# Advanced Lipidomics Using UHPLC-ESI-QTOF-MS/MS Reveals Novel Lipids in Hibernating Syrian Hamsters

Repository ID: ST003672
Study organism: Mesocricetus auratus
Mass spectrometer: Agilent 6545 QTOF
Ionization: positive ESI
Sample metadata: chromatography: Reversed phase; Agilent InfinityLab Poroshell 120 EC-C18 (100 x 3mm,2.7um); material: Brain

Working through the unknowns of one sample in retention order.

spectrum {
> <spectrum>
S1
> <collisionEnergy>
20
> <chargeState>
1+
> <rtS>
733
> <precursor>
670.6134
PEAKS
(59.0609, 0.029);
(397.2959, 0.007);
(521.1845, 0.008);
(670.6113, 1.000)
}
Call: The ion is C42H81NNaO3+. This ion alone may not settle the call.

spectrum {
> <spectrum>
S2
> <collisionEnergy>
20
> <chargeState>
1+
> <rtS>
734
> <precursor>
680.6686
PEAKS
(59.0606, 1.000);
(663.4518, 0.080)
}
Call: Low-mass fragments fit 59.0606 C2H7N2+. Ranked ion formulas (unconfirmed): C42H86N3O3+, score 0.34. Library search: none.

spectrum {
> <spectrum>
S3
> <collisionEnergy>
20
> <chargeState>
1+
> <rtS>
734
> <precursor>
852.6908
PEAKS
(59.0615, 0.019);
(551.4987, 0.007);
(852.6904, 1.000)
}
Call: The ion is C48H95NNaO9+. This ion alone may not settle the call.
